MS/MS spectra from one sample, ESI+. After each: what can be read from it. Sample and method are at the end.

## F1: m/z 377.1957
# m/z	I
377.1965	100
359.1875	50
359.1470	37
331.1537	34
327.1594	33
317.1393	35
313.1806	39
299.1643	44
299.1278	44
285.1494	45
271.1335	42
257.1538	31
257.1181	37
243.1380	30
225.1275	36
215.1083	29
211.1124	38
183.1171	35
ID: Losses from the precursor: C2H6O to 331.1537, CH2O2 + H2O to 313.1806. Main product ions: 299.1278 C18H19O4+, 285.1494 C18H21O3+. C21H29O6+; most likely C21H28O6 as [M+H]+. No structure assigned. Confidence 0.85. tR 428 s.

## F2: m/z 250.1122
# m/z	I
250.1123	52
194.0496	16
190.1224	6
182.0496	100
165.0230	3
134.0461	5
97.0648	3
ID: Losses from the precursor: C4H8 to 194.0496, C5H8 to 182.0496. Peaks explained: 194.0496 C7H8N5S+, 182.0496 C6H8N5S+. [M+H]+ of C11H15N5S, probably N-(3-methylbut-2-enyl)-2-methylsulfanyl-7H-purin-6-amine, CSc1nc(NCC=C(C)C)c2[nH]cnc2n1. Likely class: Imidazopyrimidines. Confidence 0.76. tR 430 s.
Ranked candidates for C11H15N5S [M+H]+: N-(3-methylbut-2-enyl)-2-methylsulfanyl-7H-purin-6-amine, CSc1nc(NCC=C(C)C)c2[nH]cnc2n1: 0.76; something else: 0.24

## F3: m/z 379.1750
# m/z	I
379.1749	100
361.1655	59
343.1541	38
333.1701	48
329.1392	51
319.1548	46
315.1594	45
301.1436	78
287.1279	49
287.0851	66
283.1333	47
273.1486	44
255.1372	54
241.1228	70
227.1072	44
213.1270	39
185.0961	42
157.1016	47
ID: Losses from the precursor: H2O to 361.1655, CH2O2 to 333.1701, C2H4O2 to 319.1548, CH2O2 + H2O to 315.1594. Fragments: 361.1655 C20H25O6+, 301.1436 C18H21O4+, 255.1372 C17H19O2+, 241.1228 C16H17O2+. C20H27O7+; most likely C20H26O7 as [M+H]+. No structure assigned. Confidence 0.89. tR 431 s.

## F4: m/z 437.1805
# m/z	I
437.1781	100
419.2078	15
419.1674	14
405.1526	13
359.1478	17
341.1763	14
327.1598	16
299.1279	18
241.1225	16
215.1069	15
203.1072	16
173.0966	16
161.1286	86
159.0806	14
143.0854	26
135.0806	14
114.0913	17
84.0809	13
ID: Small ions: 161.1286 C7H17N2O2+, 143.0854 C11H11+, 135.0806 C9H11O+, 114.0913 C6H12NO+, 84.0809 C5H10N+. No confident formula. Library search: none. tR 431 s.

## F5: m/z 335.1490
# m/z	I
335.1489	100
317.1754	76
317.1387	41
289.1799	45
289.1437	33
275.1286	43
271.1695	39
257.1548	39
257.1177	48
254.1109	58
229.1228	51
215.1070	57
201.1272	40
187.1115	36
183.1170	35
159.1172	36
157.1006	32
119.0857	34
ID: Losses from the precursor: H2O to 317.1387, CH2O2 to 289.1437, C2H4O2 to 275.1286, C6H8O6 to 159.1172. Assigned ions: 229.1228 C15H17O2+, 215.1070 C14H15O2+. Ion formula C18H23O6+; adduct and structure open. Confidence 1.00. tR 434 s.

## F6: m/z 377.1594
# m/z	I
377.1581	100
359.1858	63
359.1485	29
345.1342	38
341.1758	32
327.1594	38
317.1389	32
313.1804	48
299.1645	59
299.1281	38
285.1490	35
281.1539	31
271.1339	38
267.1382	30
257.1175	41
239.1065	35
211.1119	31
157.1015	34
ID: Losses from the precursor: H2O to 359.1485, CH4O to 345.1342, C2H4O2 to 317.1389. Fragment formulas: 345.1342 C19H21O6+, 299.1645 C19H23O3+, 299.1281 C18H19O4+, 285.1490 C18H21O3+, 271.1339 C17H19O3+, 257.1175 C16H17O3+. Ion formula C20H25O7+; adduct and structure open. Confidence 1.00. tR 435 s.

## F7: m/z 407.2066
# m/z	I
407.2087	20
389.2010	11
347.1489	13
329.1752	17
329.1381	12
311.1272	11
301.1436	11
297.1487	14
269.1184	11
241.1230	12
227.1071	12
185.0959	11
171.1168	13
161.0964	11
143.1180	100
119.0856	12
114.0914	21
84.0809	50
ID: Small ions: 171.1168 C13H15+, 143.1180 C7H15N2O+, 119.0856 C9H11+, 114.0914 C6H12NO+, 84.0809 C5H10N+. No confident formula. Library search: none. tR 439 s.

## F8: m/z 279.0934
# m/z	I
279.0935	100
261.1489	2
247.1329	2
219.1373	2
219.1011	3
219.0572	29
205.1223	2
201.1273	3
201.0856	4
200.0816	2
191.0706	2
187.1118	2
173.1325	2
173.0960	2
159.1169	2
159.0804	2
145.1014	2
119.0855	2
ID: Best ion formula, uncertain: C18H16OP+. A better scan would help confirm this. tR 446 s.

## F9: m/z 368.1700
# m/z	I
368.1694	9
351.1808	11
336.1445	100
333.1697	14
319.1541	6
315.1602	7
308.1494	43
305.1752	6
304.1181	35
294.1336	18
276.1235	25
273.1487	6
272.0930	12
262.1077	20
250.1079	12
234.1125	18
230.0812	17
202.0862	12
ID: Losses from the precursor: CH4O to 336.1445, C2H4O2 to 308.1494. Main product ions: 336.1445 C17H22NO6+, 308.1494 C16H22NO5+, 304.1181 C16H18NO5+. C18H26NO7+; most likely C18H25NO7 as [M+H]+. No structure assigned. Confidence 0.86. tR 452 s.

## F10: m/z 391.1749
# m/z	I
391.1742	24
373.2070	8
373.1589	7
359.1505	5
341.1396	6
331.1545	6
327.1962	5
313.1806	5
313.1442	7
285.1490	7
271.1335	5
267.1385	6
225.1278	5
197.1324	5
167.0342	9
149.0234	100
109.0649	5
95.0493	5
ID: Fragment formulas: 313.1442 C19H21O4+, 167.0342 C8H7O4+, 149.0234 C8H5O3+. C21H27O7+; most likely C21H26O7 as [M+H]+. No structure assigned. Confidence 0.78. tR 456 s.

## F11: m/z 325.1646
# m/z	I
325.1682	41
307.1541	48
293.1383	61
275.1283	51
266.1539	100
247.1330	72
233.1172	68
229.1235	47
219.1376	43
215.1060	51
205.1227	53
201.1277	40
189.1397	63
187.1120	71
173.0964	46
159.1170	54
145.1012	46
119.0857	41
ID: Losses from the precursor: H2O to 307.1541, CH4O to 293.1383, C6H12O6 to 145.1012. Main product ions: 293.1383 C16H21O5+, 247.1330 C15H19O3+, 233.1172 C14H17O3+, 187.1120 C13H15O+. C17H25O6+; most likely C17H24O6 as [M+H]+. No structure assigned. Confidence 0.87. tR 462 s.

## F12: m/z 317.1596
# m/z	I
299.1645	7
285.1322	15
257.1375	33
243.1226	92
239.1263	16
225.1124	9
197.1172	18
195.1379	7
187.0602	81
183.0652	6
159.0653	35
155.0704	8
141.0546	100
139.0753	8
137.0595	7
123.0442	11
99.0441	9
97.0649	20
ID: Losses from the precursor: C2H4O2 to 257.1375. Fragment formulas: 243.1226 C12H19O5+, 187.0602 C8H11O5+, 159.0653 C7H11O4+, 141.0546 C7H9O3+. C15H25O7+; most likely C15H24O7 as [M+H]+. No structure assigned. Confidence 0.90. tR 463 s.

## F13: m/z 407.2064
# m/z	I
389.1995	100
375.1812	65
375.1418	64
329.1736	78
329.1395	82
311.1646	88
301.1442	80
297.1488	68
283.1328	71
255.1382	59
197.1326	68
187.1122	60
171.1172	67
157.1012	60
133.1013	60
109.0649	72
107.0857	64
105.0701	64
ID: Losses from the precursor: CH4O to 375.1812. Peaks explained: 329.1395 C19H21O5+, 311.1646 C20H23O3+, 301.1442 C18H21O4+, 109.0649 C7H9O+. C22H31O7+; most likely C22H30O7 as [M+H]+. No structure assigned. Likely class: Prenol lipids. Confidence 0.83. tR 464 s.

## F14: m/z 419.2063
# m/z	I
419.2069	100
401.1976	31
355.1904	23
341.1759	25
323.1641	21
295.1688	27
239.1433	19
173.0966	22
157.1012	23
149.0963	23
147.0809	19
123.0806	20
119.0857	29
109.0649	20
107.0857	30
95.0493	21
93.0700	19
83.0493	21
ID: Losses from the precursor: CH2O2 + H2O to 355.1904, C6H12O6 to 239.1433. Peaks explained: 295.1688 C20H23O2+, 119.0857 C9H11+, 107.0857 C8H11+. Ion formula C23H31O7+; adduct and structure open. Confidence 0.99. tR 470 s.

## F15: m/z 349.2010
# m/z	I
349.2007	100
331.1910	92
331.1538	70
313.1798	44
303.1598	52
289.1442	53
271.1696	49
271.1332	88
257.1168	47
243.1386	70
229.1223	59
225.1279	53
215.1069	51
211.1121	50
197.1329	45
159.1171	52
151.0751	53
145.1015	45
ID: Losses from the precursor: H2O to 331.1910, 2 H2O to 313.1798, C2H6O to 303.1598. C20H29O5+; most likely C20H28O5 as [M+H]+. No structure assigned. Confidence 0.71. tR 479 s.
Ranked candidates for C20H28O5 [M+H]+: Tricholomalide A, C=C1COC2C3C(=O)CC(C(C)C)C3(C)CC3OC(=O)CC3(C)C12O: 0.04; CC(C)C12C=C3C(O)CC4C5(C)CCC(OC5=O)C4(C)C3(CC1)OO2: 0.04; Plicatilisin A, CC(C)C1C(O)C(O)C2=C3OC(=O)C4=C3C(C)(CCC4O)CCC21C: 0.03; something else: 0.89

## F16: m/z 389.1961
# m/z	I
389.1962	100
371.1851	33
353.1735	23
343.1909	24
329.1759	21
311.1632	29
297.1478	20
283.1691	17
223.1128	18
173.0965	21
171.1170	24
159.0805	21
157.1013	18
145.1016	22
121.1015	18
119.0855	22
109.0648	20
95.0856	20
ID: Losses from the precursor: H2O to 371.1851, CH2O2 to 343.1909, C2H4O2 to 329.1759. [M+H]+ of C22H28O6, probably Quassin, COC1=CC(C)C2CC3OC(=O)CC4C(C)=C(OC)C(=O)C(C2(C)C1=O)C34C. Confidence 0.77. tR 479 s.
Ranked candidates for C22H28O6 [M+H]+: Quassin, COC1=CC(C)C2CC3OC(=O)CC4C(C)=C(OC)C(=O)C(C2(C)C1=O)C34C: 0.77; COC1=CC(C)C2CC3OC(=O)C=C4C(C)C5OCOC5C(C43C)C2(C)C1=O: 0.05; something else: 0.18

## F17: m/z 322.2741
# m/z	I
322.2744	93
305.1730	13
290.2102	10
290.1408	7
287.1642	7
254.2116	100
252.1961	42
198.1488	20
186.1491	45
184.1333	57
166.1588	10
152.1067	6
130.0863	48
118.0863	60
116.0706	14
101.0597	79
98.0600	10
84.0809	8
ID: Losses from the precursor: C5H8 to 254.2116. Peaks explained: 254.2116 C15H28NO2+, 186.1491 C10H20NO2+, 184.1333 C10H18NO2+, 130.0863 C6H12NO2+, 118.0863 C5H12NO2+, 101.0597 C5H9O2+. C20H36NO2+; most likely C20H35NO2 as [M+H]+. No structure assigned. Confidence 0.89. tR 489 s.

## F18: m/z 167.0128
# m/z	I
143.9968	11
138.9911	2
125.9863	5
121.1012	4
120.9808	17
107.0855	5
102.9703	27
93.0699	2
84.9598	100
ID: Reads as inorganic or metal-containing ion. Confidence 0.80. tR 490 s.

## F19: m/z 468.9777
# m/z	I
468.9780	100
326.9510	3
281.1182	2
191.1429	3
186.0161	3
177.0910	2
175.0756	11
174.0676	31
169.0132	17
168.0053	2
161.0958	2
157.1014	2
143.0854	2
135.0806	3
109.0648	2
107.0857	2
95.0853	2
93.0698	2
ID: Small ions: 161.0958 C11H13O+, 157.1014 C12H13+, 143.0854 C11H11+, 135.0806 C9H11O+, 109.0648 C7H9O+, 107.0857 C8H11+, 95.0853 C7H11+, 93.0698 C7H9+. No confident formula. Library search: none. tR 491 s.

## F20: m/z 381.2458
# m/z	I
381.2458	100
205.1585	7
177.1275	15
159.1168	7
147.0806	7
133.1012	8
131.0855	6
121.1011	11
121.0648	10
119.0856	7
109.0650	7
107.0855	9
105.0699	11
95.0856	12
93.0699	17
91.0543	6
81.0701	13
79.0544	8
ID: Formula candidates: C22H37O3S+ (score 0.57, explains 100%). Assuming C22H37O3S+: peaks explained: 177.1275 C12H17O+, 95.0856 C7H11+, 93.0699 C7H9+, 81.0701 C6H9+. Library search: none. tR 497 s.

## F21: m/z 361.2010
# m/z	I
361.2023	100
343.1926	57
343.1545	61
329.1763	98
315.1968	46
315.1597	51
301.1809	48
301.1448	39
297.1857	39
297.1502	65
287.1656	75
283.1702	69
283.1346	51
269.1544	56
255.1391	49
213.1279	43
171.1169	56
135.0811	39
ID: Losses from the precursor: CH2O2 to 315.1968, C2H6O to 315.1597, C2H4O2 to 301.1809, CH2O2 + H2O to 297.1857. Fragments: 283.1702 C19H23O2+, 171.1169 C13H15+. Ion formula C21H29O5+; adduct and structure open. Confidence 0.99. tR 502 s.

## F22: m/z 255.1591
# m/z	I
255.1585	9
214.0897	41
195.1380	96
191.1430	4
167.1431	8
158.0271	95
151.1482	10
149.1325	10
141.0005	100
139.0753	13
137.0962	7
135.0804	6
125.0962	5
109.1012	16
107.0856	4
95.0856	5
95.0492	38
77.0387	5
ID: Losses from the precursor: C2H4O2 to 195.1380, C6H10O4 to 109.1012. Assigned ions: 195.1380 C12H19O2+, 151.1482 C11H19+, 149.1325 C11H17+, 139.0753 C8H11O2+, 109.1012 C8H13+, 95.0492 C6H7O+. C14H23O4+; most likely C14H22O4 as [M+H]+. No structure assigned. Some main peaks are unassigned, so the spectrum may be mixed. tR 507 s.

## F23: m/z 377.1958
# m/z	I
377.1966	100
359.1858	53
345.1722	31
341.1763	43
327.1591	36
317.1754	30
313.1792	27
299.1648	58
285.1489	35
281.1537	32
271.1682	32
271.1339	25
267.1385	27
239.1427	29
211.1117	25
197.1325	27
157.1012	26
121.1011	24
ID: Losses from the precursor: H2O to 359.1858, C2H4O2 to 317.1754, CH2O2 + H2O to 313.1792, C6H12O6 to 197.1325. Assigned ions: 359.1858 C21H27O5+, 327.1591 C20H23O4+, 299.1648 C19H23O3+. C21H29O6+; most likely C21H28O6 as [M+H]+. No structure assigned. Confidence 0.85. tR 507 s.

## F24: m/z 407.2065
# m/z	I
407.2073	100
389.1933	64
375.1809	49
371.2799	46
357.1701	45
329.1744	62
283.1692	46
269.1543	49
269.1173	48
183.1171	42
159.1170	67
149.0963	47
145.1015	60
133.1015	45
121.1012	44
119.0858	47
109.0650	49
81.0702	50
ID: Losses from the precursor: CH4O to 375.1809. Assigned ions: 329.1744 C20H25O4+, 159.1170 C12H15+. C22H31O7+; most likely C22H30O7 as [M+H]+. No structure assigned. Likely class: Prenol lipids. Confidence 0.83. tR 525 s.

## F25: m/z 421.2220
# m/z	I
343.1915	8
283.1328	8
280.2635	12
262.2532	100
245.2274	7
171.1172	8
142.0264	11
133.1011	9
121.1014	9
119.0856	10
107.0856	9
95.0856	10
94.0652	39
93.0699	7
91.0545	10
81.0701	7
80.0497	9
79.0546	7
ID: Ion formula C23H33O7+; adduct and structure open. A better scan would help confirm this. Some main peaks are unassigned, so the spectrum may be mixed. tR 525 s.

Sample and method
Source given for the study: environmental samples
MS platform: Q Exactive
Extract: solid phase extraction (PPL), methanol
Material: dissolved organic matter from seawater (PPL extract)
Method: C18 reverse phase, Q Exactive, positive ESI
Title: Lab ETNP 2017 and 2018
Keywords: DOM, marine metabolomes
